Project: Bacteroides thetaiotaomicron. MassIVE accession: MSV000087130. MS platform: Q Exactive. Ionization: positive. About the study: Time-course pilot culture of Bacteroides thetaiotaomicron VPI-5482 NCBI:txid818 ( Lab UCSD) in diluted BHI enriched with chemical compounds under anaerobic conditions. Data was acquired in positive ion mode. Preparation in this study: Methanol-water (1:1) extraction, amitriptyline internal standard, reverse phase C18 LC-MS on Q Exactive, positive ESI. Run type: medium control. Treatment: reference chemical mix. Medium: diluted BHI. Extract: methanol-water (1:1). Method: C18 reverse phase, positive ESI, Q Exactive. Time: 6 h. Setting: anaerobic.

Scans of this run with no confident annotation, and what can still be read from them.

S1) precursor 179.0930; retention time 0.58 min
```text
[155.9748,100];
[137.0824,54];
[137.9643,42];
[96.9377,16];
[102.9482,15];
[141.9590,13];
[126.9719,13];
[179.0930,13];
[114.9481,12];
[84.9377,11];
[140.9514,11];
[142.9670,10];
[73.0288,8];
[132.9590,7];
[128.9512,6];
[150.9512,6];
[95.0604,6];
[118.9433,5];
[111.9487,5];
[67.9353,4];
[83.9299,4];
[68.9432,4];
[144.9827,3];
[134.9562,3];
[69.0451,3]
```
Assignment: Likely inorganic or metal-containing ion.

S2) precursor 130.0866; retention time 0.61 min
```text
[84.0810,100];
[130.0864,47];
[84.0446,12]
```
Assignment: Tentatively Pipecolic acid, O=C(O)C1CCCCN1 (C6H11NO2, [M+H]+). Likely class: Carboxylic acids and derivatives.
Structure candidates for C6H11NO2 [M+H]+, most likely first: Pipecolic acid, O=C(O)C1CCCCN1, p=69%; something else, p=31%
Assigned peaks: 84.0446 C4H6NO+ loss of C2H6O; 84.0810 C5H10N+ loss of CH2O2; 130.0864 C6H12NO2+ (precursor)

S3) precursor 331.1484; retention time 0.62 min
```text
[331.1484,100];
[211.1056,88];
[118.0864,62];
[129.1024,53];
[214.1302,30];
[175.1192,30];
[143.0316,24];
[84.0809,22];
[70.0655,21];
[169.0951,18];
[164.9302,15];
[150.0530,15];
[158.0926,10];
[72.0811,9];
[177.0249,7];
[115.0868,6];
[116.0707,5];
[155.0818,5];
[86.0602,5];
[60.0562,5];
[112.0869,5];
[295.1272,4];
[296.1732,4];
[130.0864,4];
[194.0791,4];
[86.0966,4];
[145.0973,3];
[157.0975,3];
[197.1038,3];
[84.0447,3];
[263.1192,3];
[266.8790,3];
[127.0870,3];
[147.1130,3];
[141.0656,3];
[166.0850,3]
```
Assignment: Likely formula C12H24N2O7 ([M+Na]+, ion C12H24N2NaO7+).
Assigned peaks: 70.0655 C4H8N+; 72.0811 C4H10N+; 84.0809 C5H10N+; 86.0602 C4H8NO+; 86.0966 C5H12N+; 115.0868 C5H11N2O+; 116.0707 C5H10NO2+; 118.0864 C5H12NO2+; 129.1024 C6H13N2O+; 130.0864 C6H12NO2+; 143.0316 C4H8NaO4+; 150.0530 C6H9NNaO2+; 155.0818 C7H11N2O2+; 169.0951 C6H14N2NaO2+; 194.0791 C8H13NNaO3+; 211.1056 C8H16N2NaO3+; 331.1484 C12H24N2NaO7+ (precursor)

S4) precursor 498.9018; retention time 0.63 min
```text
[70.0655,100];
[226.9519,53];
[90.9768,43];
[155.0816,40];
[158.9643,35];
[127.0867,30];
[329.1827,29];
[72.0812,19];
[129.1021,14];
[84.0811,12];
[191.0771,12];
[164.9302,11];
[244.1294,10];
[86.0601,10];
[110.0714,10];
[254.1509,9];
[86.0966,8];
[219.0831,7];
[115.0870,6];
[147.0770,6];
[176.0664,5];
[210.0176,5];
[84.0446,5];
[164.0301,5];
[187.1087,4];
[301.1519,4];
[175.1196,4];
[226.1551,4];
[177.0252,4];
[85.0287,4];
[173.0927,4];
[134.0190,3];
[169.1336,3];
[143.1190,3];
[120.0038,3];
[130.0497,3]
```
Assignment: Likely salt cluster ion: C7H3O10F6Na6+. A better scan would help confirm this.

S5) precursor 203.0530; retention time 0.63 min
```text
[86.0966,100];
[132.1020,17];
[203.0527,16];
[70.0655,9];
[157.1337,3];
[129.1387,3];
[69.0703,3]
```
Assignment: No formula scored well. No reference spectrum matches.

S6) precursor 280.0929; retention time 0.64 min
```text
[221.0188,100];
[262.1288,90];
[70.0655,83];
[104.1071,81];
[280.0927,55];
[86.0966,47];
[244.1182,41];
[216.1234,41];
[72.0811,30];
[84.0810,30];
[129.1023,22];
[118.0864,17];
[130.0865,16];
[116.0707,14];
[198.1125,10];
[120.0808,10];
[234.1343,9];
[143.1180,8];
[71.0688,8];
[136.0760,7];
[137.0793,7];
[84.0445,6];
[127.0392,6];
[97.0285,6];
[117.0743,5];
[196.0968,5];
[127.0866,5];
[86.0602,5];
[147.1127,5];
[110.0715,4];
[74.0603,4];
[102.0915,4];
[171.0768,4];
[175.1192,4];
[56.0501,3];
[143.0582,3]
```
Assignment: Tentatively Glycero-3-phosphocholine, C[N+](C)(C)CCOP(=O)([O-])OCC(O)CO (C8H20NO6P, [M+Na]+). Likely class: Glycerophospholipids.
Structure candidates for C8H20NO6P [M+Na]+, most likely first: Glycero-3-phosphocholine, C[N+](C)(C)CCOP(=O)([O-])OCC(O)CO, p=68%; beta-glycerylphosphocholine, C[N+](C)(C)CCOP(=O)([O-])OC(CO)CO, p=8%; something else, p=24%
Assigned peaks: 70.0655 C4H8N+; 72.0811 C4H10N+; 84.0445 C4H6NO+; 84.0810 C5H10N+; 86.0602 C4H8NO+; 86.0966 C5H12N+; 97.0285 C5H5O2+; 104.1071 C5H14NO+; 116.0707 C5H10NO2+; 118.0864 C5H12NO2+; 120.0808 C8H10N+; 127.0392 C6H7O3+; 130.0865 C6H12NO2+; 136.0760 C8H10NO+; 221.0188 C5H11NaO6P+ loss of C3H9N; 280.0927 C8H20NNaO6P+ (precursor)

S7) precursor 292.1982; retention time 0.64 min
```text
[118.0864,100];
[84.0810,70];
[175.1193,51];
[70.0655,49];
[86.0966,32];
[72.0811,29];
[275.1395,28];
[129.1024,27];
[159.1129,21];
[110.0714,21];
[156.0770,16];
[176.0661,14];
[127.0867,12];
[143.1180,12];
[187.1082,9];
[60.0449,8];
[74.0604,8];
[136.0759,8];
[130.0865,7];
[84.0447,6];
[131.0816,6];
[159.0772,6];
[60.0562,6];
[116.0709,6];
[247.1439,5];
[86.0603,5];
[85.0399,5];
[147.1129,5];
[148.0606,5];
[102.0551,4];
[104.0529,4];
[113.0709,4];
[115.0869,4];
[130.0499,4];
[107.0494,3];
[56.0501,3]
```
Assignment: Tentative composition C11H26N5O4+. This ion alone may not settle the call.
Assigned peaks: 60.0449 C2H6NO+; 70.0655 C4H8N+; 72.0811 C4H10N+; 74.0604 C3H8NO+; 84.0447 C4H6NO+; 84.0810 C5H10N+; 85.0399 C3H5N2O+; 86.0603 C4H8NO+; 86.0966 C5H12N+; 102.0551 C4H8NO2+; 110.0714 C5H8N3+; 116.0709 C5H10NO2+; 118.0864 C5H12NO2+; 127.0867 C6H11N2O+; 129.1024 C6H13N2O+; 130.0865 C6H12NO2+; 131.0816 C5H11N2O2+; 136.0759 C8H10NO+; 143.1180 C7H15N2O+; 147.1129 C6H15N2O2+; 148.0606 C5H10NO4+; 156.0770 C6H10N3O2+; 159.0772 C6H11N2O3+; 159.1129 C7H15N2O2+; 175.1193 C6H15N4O2+; 176.0661 C5H10N3O4+; 187.1082 C8H15N2O3+

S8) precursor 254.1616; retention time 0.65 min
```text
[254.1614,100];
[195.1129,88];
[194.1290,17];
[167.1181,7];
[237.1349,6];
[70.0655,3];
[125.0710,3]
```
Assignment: [M+H]+ of C11H19N5O2; a weak lead is Verpacamide A, NC(N)=NCCCC1NC(=O)C2CCCN2C1=O or something close to it. Likely class: Carboxylic acids and derivatives.
Structure candidates for C11H19N5O2 [M+H]+, most likely first: Verpacamide A, NC(N)=NCCCC1NC(=O)C2CCCN2C1=O, p=60%; something else, p=40%
Assigned peaks: 167.1181 C9H15N2O+ loss of C2H5N3O; 194.1290 C10H16N3O+ loss of CH4N2O; 195.1129 C10H15N2O2+ loss of CH5N3; 237.1349 C11H17N4O2+ loss of NH3; 254.1614 C11H20N5O2+ (precursor)

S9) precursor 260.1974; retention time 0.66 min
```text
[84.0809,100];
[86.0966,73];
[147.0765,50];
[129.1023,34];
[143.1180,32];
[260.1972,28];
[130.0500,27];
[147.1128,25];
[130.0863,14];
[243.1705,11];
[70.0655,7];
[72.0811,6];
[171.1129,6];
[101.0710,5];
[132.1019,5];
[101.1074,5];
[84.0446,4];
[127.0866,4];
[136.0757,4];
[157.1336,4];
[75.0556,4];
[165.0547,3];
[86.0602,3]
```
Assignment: Likely H-Lys-Leu-OH, CC(C)CC(NC(=O)C(N)CCCCN)C(=O)O or a close isomer (C12H25N3O3, [M+H]+). Likely class: Carboxylic acids and derivatives.
Structure candidates for C12H25N3O3 [M+H]+, most likely first: Lysyl-Isoleucine, CCC(C)C(NC(=O)C(N)CCCCN)C(=O)O, p=9%; isoleucyl-lysine, CCC(C)C(N)C(=O)NC(CCCCN)C(=O)O, p=5%; H-Lys-Leu-OH, CC(C)CC(NC(=O)C(N)CCCCN)C(=O)O, p=5%; 6-amino-2-(2-aminohexanoylamino)hexanoic acid, CCCCC(N)C(=O)NC(CCCCN)C(=O)O, p=3%; something else, p=78%
Assigned peaks: 70.0655 C4H8N+; 72.0811 C4H10N+; 84.0446 C4H6NO+; 84.0809 C5H10N+; 86.0966 C5H12N+; 101.0710 C4H9N2O+; 101.1074 C5H13N2+; 129.1023 C6H13N2O+; 130.0500 C5H8NO3+; 130.0863 C6H12NO2+; 132.1019 C6H14NO2+; 143.1180 C7H15N2O+; 147.0765 C5H11N2O3+; 147.1128 C6H15N2O2+; 171.1129 C8H15N2O2+ loss of C4H11NO; 243.1705 C12H23N2O3+ loss of NH3; 260.1972 C12H26N3O3+ (precursor)

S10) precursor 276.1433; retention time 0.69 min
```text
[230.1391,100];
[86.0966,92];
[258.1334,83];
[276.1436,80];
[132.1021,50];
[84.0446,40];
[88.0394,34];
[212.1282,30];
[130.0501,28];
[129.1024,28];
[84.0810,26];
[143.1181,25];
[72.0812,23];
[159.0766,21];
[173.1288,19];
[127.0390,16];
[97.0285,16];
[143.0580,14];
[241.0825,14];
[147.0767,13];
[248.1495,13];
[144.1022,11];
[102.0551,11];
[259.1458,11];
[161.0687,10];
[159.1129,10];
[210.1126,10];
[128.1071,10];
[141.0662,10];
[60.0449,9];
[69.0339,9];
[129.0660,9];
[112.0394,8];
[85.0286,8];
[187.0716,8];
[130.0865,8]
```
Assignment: The ion is C11H19N5NaO2+. Likely class: Carboxylic acids and derivatives. This ion alone may not settle the call.
Assigned peaks: 60.0449 C2H6NO+; 69.0339 C4H5O+; 72.0812 C4H10N+; 84.0446 C4H6NO+; 84.0810 C5H10N+; 85.0286 C4H5O2+; 86.0966 C5H12N+; 88.0394 C3H6NO2+; 97.0285 C5H5O2+; 102.0551 C4H8NO2+; 112.0394 C5H6NO2+; 127.0390 C7H6NNa+•; 128.1071 C7H14NO+; 129.0660 C5H9N2O2+; 129.1024 C6H13N2O+; 130.0501 C6H7N2Na+•; 130.0865 C6H12NO2+; 132.1021 C6H14NO2+; 141.0662 C6H9N2O2+; 143.0580 C7H8N2Na+; 143.1181 C7H15N2O+; 144.1022 C7H14NO2+; 159.0766 C7H10N3Na+•; 159.1129 C7H15N2O2+; 161.0687 C7H10N2NaO+; 173.1288 C8H17N2O2+; 258.1334 C11H17N5NaO+ loss of H2O; 276.1436 C11H19N5NaO2+ (precursor)

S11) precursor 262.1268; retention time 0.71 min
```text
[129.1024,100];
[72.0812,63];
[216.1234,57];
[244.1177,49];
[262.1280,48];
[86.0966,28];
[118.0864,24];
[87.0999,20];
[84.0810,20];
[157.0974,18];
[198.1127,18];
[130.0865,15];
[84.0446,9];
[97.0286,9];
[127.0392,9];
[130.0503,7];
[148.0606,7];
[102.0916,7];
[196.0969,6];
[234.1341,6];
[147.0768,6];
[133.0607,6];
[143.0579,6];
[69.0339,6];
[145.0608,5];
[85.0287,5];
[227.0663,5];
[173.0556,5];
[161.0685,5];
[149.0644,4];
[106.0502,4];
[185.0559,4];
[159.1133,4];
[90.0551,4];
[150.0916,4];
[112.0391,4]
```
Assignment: Low-mass fragments fit 157.0974 C7H13N2O2+, 148.0606 C5H10NO4+, 130.0865 C6H12NO2+, 129.1024 C6H13N2O+, 127.0392 C6H7O3+, 118.0864 C5H12NO2+, 102.0916 C5H12NO+, 97.0286 C5H5O2+, 86.0966 C5H12N+, 85.0287 C4H5O2+, 84.0810 C5H10N+, 84.0446 C4H6NO+, 72.0812 C4H10N+, 69.0339 C4H5O+. Commonly read as 86.0966 (leucine or isoleucine immonium), 84.0810 (lysine or pipecolate immonium), though other structures fit. No formula scored well. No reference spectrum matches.

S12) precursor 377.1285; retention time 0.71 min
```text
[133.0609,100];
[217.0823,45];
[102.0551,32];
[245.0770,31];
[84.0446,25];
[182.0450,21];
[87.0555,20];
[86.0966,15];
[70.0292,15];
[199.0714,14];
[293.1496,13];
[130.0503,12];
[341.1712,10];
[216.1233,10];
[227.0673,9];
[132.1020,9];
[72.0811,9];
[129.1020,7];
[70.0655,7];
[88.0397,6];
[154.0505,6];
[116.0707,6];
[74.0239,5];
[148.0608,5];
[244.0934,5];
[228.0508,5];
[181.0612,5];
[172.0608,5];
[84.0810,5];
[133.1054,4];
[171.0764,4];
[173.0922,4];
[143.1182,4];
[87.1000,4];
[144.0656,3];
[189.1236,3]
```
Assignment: Low-mass fragments fit 154.0505 C7H8NO3+, 148.0608 C5H10NO4+, 132.1020 C6H14NO2+, 130.0503 C5H8NO3+, 129.1020 C6H13N2O+, 116.0707 C5H10NO2+, 102.0551 C4H8NO2+, 88.0397 C3H6NO2+, 87.0555 C3H7N2O+, 86.0966 C5H12N+, 84.0446 C4H6NO+, 74.0239 C2H4NO2+, 72.0811 C4H10N+, 70.0655 C4H8N+, 70.0292 C3H4NO+. Commonly read as 86.0966 (leucine or isoleucine immonium), 84.0446 (glutamate or glutamine fragment), though other structures fit. No formula scored well. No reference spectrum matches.

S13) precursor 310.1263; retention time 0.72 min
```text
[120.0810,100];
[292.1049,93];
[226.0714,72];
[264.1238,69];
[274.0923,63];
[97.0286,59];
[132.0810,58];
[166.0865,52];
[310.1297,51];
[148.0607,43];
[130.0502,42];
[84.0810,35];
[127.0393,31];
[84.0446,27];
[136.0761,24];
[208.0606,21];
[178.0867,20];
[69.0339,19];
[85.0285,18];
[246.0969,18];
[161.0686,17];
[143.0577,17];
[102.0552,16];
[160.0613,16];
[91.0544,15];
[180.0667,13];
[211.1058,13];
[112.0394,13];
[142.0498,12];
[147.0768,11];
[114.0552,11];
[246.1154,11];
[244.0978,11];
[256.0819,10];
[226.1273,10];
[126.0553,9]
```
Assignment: Tentative composition C15H20NO6+.
Assigned peaks: 69.0339 C4H5O+; 84.0446 C4H6NO+; 84.0810 C5H10N+; 85.0285 C4H5O2+; 91.0544 C7H7+; 97.0286 C5H5O2+; 102.0552 C4H8NO2+; 112.0394 C5H6NO2+; 114.0552 C5H8NO2+; 120.0810 C8H10N+; 126.0553 C6H8NO2+; 127.0393 C6H7O3+; 130.0502 C5H8NO3+; 132.0810 C9H10N+; 136.0761 C8H10NO+; 142.0498 C6H8NO3+; 148.0607 C5H10NO4+; 160.0613 C6H10NO4+; 166.0865 C9H12NO2+; 178.0867 C10H12NO2+; 180.0667 C9H10NO3+; 208.0606 C10H10NO4+; 226.0714 C10H12NO5+ loss of C5H8O; 244.0978 C14H14NO3+ loss of CH6O3; 246.0969 C10H16NO6+ loss of C5H4; 256.0819 C11H14NO6+ loss of C4H6; 264.1238 C14H18NO4+ loss of CH2O2; 310.1297 C15H20NO6+ (precursor)

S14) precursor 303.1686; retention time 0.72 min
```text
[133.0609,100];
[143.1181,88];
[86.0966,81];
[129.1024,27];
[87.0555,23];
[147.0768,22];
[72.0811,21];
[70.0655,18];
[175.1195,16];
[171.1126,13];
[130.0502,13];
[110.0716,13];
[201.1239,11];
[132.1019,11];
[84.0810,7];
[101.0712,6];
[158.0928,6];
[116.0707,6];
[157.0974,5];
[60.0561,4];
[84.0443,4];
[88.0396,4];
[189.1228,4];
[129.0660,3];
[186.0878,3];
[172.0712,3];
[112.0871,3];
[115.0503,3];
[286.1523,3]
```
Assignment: Low-mass fragments fit 158.0928 C6H12N3O2+, 147.0768 C5H11N2O3+, 143.1181 C7H15N2O+, 132.1019 C6H14NO2+, 130.0502 C5H8NO3+, 129.1024 C6H13N2O+, 116.0707 C5H10NO2+, 110.0716 C5H8N3+, 101.0712 C4H9N2O+, 87.0555 C3H7N2O+, 86.0966 C5H12N+, 84.0810 C5H10N+, 72.0811 C4H10N+, 70.0655 C4H8N+. Commonly read as 86.0966 (leucine or isoleucine immonium), 70.0655 (proline immonium), though other structures fit. Tentative formulas, best first: C10H28N2O6P+ (86% of fragment height). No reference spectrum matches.

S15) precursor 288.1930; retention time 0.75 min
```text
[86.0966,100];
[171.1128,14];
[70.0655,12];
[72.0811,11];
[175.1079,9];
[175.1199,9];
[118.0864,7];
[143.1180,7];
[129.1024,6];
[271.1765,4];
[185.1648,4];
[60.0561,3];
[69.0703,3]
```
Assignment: [M+H]+ of C13H25N3O4; a weak lead is Ile-Gly-Val, CCC(C)C(N)C(=O)NCC(=O)NC(C(=O)O)C(C)C or something close to it. Likely class: Polypeptides.
Structure candidates for C13H25N3O4 [M+H]+, most likely first: Ile-Gly-Val, CCC(C)C(N)C(=O)NCC(=O)NC(C(=O)O)C(C)C, p=55%; Leu-Gly-Val, CC(C)CC(N)C(=O)NCC(=O)NC(C(=O)O)C(C)C, p=6%; something else, p=39%
Assigned peaks: 70.0655 C4H8N+; 72.0811 C4H10N+; 86.0966 C5H12N+; 118.0864 C5H12NO2+; 129.1024 C6H13N2O+; 143.1180 C7H15N2O+; 171.1128 C8H15N2O2+; 175.1079 C7H15N2O3+

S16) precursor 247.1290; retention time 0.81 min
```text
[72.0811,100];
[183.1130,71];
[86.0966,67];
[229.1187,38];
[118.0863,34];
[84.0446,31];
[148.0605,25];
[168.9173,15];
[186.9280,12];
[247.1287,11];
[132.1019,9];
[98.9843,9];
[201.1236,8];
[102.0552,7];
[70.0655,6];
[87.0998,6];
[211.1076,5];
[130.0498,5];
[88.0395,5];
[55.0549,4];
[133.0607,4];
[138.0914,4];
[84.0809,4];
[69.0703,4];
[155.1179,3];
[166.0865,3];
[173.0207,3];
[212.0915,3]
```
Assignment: [M+H]+ of C10H18N2O5; a weak lead is H-glu-val-oh, CC(C)C(NC(=O)C(N)CCC(=O)O)C(=O)O or something close to it. Likely class: Carboxylic acids and derivatives.
Structure candidates for C10H18N2O5 [M+H]+, most likely first: H-glu-val-oh, CC(C)C(NC(=O)C(N)CCC(=O)O)C(=O)O, p=42%; gamma-glutamylvaline, CC(C)C(NC(=O)CCC(N)C(=O)O)C(=O)O, p=11%; something else, p=47%
Assigned peaks: 55.0549 C4H7+; 70.0655 C4H8N+; 72.0811 C4H10N+; 84.0446 C4H6NO+; 86.0966 C5H12N+; 88.0395 C3H6NO2+; 102.0552 C4H8NO2+; 118.0863 C5H12NO2+; 130.0498 C5H8NO3+; 132.1019 C6H14NO2+; 133.0607 C4H9N2O3+; 138.0914 C8H12NO+; 148.0605 C5H10NO4+ loss of C5H9NO; 183.1130 C9H15N2O2+ loss of CH2O2 + H2O; 201.1236 C9H17N2O3+ loss of CH2O2; 211.1076 C10H15N2O3+ loss of 2 H2O; 229.1187 C10H17N2O4+ loss of H2O; 247.1287 C10H19N2O5+ (precursor)
